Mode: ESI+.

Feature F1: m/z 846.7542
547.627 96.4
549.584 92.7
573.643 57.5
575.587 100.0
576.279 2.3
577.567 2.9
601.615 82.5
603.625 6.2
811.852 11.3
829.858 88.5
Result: Composition C53H100NO6+; not identified further. A better scan would help confirm this. Retention time: 27.2 min.

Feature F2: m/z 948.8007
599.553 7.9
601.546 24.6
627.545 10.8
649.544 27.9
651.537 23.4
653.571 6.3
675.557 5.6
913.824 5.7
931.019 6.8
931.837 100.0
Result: Composition C61H106NO6+; not identified further. Some main peaks are unassigned, so the spectrum may be mixed. Retention time: 27.2 min.

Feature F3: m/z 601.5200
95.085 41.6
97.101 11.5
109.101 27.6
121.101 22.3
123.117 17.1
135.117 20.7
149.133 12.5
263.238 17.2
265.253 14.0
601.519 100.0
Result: Tentative composition C39H69O4+. Confidence 0.85. Retention time: 27.4 min.
Peaks: 95.085: C7H11+ | 97.101: C7H13+ | 109.101: C8H13+ | 121.101: C9H13+ | 123.117: C9H15+ | 135.117: C10H15+ | 149.133: C11H17+ | 263.238: C18H31O+ | 265.253: C18H33O+ | 601.519: C39H69O4+ (precursor)

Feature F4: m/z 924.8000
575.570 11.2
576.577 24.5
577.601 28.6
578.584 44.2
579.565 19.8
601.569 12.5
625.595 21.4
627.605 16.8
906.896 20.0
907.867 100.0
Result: Tentative composition C59H106NO6+. Retention time: 27.4 min.

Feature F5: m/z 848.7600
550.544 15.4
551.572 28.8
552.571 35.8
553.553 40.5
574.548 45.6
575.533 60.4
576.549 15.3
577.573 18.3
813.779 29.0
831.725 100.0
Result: Tentative composition C53H100NO6+. The selected precursor is its M+2 isotope peak. Retention time: 27.5 min.

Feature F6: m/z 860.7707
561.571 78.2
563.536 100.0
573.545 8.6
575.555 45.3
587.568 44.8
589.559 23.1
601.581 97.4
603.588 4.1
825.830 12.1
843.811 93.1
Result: Tentative composition C54H102NO6+. Retention time: 27.5 min.

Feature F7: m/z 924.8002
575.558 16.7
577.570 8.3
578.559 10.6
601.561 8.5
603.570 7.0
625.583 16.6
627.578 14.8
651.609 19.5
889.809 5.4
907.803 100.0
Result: Tentative composition C59H106NO6+. A better scan would help confirm this. Confidence 0.77. Retention time: 27.5 min.
Peaks: 577.570: C42H73+ | 603.570: C40H75O3+ | 651.609: C45H79O2+ | 907.803: C59H105NO5+•

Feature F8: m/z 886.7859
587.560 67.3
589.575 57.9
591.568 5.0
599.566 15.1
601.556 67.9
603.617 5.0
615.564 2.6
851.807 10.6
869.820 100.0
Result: Tentative composition C56H104NO6+. Retention time: 27.5 min.

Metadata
Sample origin: Homo sapiens
Acquired on: LTQ Velos ETD
Material: blood plasma
Method: LC-MS/MS lipidomics positive mode
Clinical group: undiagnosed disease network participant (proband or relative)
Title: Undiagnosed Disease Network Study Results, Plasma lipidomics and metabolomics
